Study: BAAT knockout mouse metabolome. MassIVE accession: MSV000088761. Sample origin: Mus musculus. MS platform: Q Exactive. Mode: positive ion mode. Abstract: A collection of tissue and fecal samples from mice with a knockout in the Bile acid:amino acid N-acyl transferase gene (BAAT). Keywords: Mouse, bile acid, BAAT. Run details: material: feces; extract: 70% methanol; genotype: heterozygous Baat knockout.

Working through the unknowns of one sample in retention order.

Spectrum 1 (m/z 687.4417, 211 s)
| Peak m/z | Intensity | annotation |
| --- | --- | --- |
| 69.070 | 6 | C5H9+ |
| 70.065 | 18 | C4H8N+ |
| 72.081 | 24 | C4H10N+ |
| 84.044 | 3 |  |
| 84.081 | 15 | C5H10N+ |
| 86.096 | 100 | C5H12N+ |
| 87.055 | 4 |  |
| 101.071 | 4 | C4H9N2O+ |
| 129.102 | 8 | C6H13N2O+ |
| 130.086 | 9 | C6H12NO2+ |
| 147.113 | 9 | C6H15N2O2+ |
| 155.118 | 4 | C8H15N2O+ |
| 173.129 | 5 | C8H17N2O2+ |
| 174.031 | 3 |  |
| 183.113 | 4 |  |
| 197.129 | 3 |  |
| 201.123 | 6 | C9H17N2O3+ |
| 242.149 | 8 | C11H20N3O3+ |
| 246.180 | 5 | C11H24N3O3+ |
| 255.823 | 3 |  |
| 359.120 | 3 |  |
| 401.251 | 3 |  |
| 505.852 | 5 |  |
| 513.733 | 4 |  |
| 687.439 | 59 | C31H59N8O9+ (precursor) |
Assignment: Tentative composition C31H59N8O9+.

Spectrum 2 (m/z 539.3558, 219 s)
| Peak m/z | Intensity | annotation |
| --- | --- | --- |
| 69.070 | 9 | C5H9+ |
| 70.065 | 14 | C4H8N+ |
| 72.044 | 5 | C3H6NO+ |
| 72.081 | 32 | C4H10N+ |
| 84.045 | 7 | C4H6NO+ |
| 84.081 | 12 | C5H10N+ |
| 86.096 | 43 | C5H12N+ |
| 99.055 | 5 | C4H7N2O+ |
| 100.039 | 44 | C4H6NO2+ |
| 110.072 | 5 | C5H8N3+ |
| 112.039 | 4 | C5H6NO2+ |
| 112.112 | 10 | C7H14N+ |
| 129.139 | 8 | C7H17N2+ |
| 147.044 | 16 | C9H7O2+ |
| 153.102 | 20 | C8H13N2O+ |
| 154.086 | 37 | C8H12NO2+ |
| 167.118 | 22 | C9H15N2O+ |
| 168.102 | 33 | C9H14NO2+ |
| 185.129 | 6 | C9H17N2O2+ |
| 191.069 | 12 | C11H11O3+ |
| 266.152 | 6 |  |
| 267.134 | 6 |  |
| 337.226 | 4 |  |
| 351.240 | 5 | C20H33NO4+• |
| 458.268 | 4 |  |
| 459.270 | 9 | C23H35N6O4+ (loss of C3H12O2) |
| 521.346 | 8 | C26H45N6O5+ (loss of H2O) |
| 539.357 | 100 | C26H47N6O6+ (precursor) |
Assignment: Ion C26H47N6O6+, likely [M+H]+ of C26H46N6O6; structure open.
Structure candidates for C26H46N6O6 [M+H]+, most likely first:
  0.19 O=C1CCC(=O)NCCCCCNC(=O)CCC(=O)NCCCCNC(=O)CCC(=O)NCCCCCN1 (in silico)
  0.81 not listed

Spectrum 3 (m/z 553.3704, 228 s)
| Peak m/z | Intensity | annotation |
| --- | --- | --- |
| 69.070 | 10 | C5H9+ |
| 70.065 | 2 | C4H8N+ |
| 72.044 | 3 | C3H6NO+ |
| 84.044 | 2 | C4H6NO+ |
| 84.081 | 2 |  |
| 86.096 | 47 | C5H12N+ |
| 99.055 | 5 | C4H7N2O+ |
| 100.039 | 43 | C4H6NO2+ |
| 100.075 | 3 | C5H10NO+ |
| 103.123 | 2 |  |
| 110.071 | 1 |  |
| 111.055 | 1 |  |
| 112.039 | 3 | C5H6NO2+ |
| 140.107 | 5 | C8H14NO+ |
| 167.118 | 27 | C9H15N2O+ |
| 168.102 | 48 | C9H14NO2+ |
| 184.144 | 2 | C9H18N3O+ |
| 185.128 | 10 | C9H17N2O2+ |
| 266.150 | 6 | C13H20N3O3+ |
| 267.133 | 8 | C13H19N2O4+ |
| 270.218 | 1 |  |
| 287.244 | 2 | C14H31N4O2+ |
| 351.238 | 7 | C18H31N4O3+ |
| 352.223 | 1 |  |
| 369.248 | 4 | C18H33N4O4+ |
| 451.255 | 2 |  |
| 535.359 | 8 | C27H47N6O5+ (loss of H2O) |
| 553.370 | 100 | C27H49N6O6+ (precursor) |
Assignment: Ion C27H49N6O6+, likely [M+H]+ of C27H48N6O6; structure open.

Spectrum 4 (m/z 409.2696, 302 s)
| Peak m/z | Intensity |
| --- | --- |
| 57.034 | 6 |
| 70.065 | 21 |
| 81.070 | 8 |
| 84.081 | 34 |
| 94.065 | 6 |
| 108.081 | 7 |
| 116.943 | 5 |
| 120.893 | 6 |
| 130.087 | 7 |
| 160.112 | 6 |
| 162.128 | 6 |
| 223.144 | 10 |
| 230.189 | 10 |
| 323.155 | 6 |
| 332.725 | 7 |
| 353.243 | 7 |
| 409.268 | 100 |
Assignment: Formula candidates: C22H37N2O5+ (score 0.78, explains 79%). Assuming C22H37N2O5+: assigned ions: 353.243 C19H33N2O4+, 230.189 C16H24N+, 223.144 C12H19N2O2+, 162.128 C11H16N+, 160.112 C11H14N+, 130.087 C6H12NO2+, 108.081 C7H10N+, 94.065 C6H8N+, 84.081 C5H10N+, 81.070 C6H9+, 70.065 C4H8N+, 57.034 C3H5O+.

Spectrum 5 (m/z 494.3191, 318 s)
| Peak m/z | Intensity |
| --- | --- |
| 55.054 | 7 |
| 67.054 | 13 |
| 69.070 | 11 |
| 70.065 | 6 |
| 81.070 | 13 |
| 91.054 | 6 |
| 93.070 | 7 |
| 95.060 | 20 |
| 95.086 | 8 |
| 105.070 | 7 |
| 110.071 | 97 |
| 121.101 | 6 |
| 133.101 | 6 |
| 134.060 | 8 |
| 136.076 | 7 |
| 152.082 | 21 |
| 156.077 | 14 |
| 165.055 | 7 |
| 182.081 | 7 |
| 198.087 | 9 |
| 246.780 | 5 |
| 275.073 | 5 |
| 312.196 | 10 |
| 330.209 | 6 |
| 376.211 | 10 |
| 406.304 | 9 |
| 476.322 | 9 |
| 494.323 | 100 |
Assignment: Fragments with one fitting formula: 152.082 C7H10N3O+, 136.076 C8H10NO+, 133.101 C10H13+, 121.101 C9H13+, 110.071 C5H8N3+, 105.070 C8H9+, 95.086 C7H11+, 95.060 C5H7N2+, 93.070 C7H9+, 91.054 C7H7+, 81.070 C6H9+, 70.065 C4H8N+, 69.070 C5H9+, 67.054 C5H7+, 55.054 C4H7+. Commonly read as 110.071 (histidine immonium), though other structures fit.

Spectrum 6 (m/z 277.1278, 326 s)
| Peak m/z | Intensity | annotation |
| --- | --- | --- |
| 55.054 | 4 |  |
| 67.054 | 6 | C5H7+ |
| 68.997 | 6 | C3HO2+ |
| 69.070 | 4 |  |
| 71.085 | 3 |  |
| 79.054 | 12 | C6H7+ |
| 81.070 | 7 | C6H9+ |
| 91.067 | 5 |  |
| 93.070 | 14 | C7H9+ |
| 95.085 | 6 | C7H11+ |
| 105.018 | 11 | C3H5O4+ |
| 105.070 | 3 |  |
| 107.086 | 8 | C8H11+ |
| 111.008 | 7 | C5H3O3+ |
| 115.038 | 3 |  |
| 119.085 | 5 | C9H11+ |
| 121.101 | 6 | C9H13+ |
| 129.018 | 11 | C5H5O4+ |
| 133.049 | 32 | C5H9O4+ |
| 135.116 | 4 | C10H15+ |
| 139.003 | 6 |  |
| 147.117 | 6 | C11H15+ |
| 157.049 | 100 | C7H9O4+ |
| 158.177 | 3 |  |
| 177.129 | 3 |  |
| 203.091 | 9 | C9H15O5+ (loss of C3H6O2) |
| 229.149 | 3 |  |
| 259.204 | 3 |  |
Assignment: Tentatively Triethyl citrate, CCOC(=O)CC(O)(CC(=O)OCC)C(=O)OCC (C12H20O7, [M+H]+).
Structure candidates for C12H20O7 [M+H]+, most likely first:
  0.58 Triethyl citrate, CCOC(=O)CC(O)(CC(=O)OCC)C(=O)OCC
  0.04 diethyl 3-hydroxy-3-(2-methoxyacetyl)pentanedioate, CCOC(=O)CC(O)(CC(=O)OCC)C(=O)COC
  0.38 not listed

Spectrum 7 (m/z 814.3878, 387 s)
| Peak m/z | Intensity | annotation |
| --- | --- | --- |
| 51.044 | 2 |  |
| 123.833 | 3 |  |
| 182.079 | 9 |  |
| 192.800 | 3 |  |
| 227.079 | 6 | C11H12N2NaO2+ |
| 261.921 | 3 |  |
| 322.153 | 10 |  |
| 350.146 | 4 |  |
| 368.158 | 33 |  |
| 421.221 | 16 |  |
| 467.224 | 28 |  |
| 568.284 | 4 |  |
| 614.294 | 9 | C32H41N5NaO6+ |
| 621.139 | 3 |  |
| 634.553 | 3 |  |
| 814.388 | 100 | C44H53N7NaO7+ (precursor) |
Assignment: Ion C44H53N7NaO7+, likely [M+Na]+ of C44H53N7O7; structure open.

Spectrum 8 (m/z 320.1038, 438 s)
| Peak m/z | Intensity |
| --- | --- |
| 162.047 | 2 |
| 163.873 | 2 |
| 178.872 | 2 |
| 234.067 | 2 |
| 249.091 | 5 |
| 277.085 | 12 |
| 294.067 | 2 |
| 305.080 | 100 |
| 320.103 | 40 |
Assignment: Formula candidates: C18H14N3O3+ (score 0.11, explains 76%).

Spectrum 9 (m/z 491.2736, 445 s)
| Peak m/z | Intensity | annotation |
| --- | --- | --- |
| 65.052 | 4 |  |
| 67.054 | 6 | C5H7+ |
| 69.070 | 4 | C5H9+ |
| 72.939 | 4 |  |
| 81.070 | 8 | C6H9+ |
| 81.870 | 5 |  |
| 82.050 | 4 |  |
| 95.085 | 5 | C7H11+ |
| 109.921 | 5 |  |
| 117.915 | 4 |  |
| 176.992 | 22 | C3H7NaO5P+ |
| 177.055 | 11 | C10H9O3+ |
| 195.003 | 7 | C3H9NaO6P+ |
| 231.978 | 6 |  |
| 239.890 | 5 |  |
| 251.029 | 16 | C6H13NaO7P+ |
| 337.271 | 11 | C19H38NaO3+ |
| 399.224 | 7 |  |
| 435.690 | 5 |  |
| 491.273 | 100 | C22H45NaO8P+ (precursor) |
Assignment: Tentative composition C22H45NaO8P+.
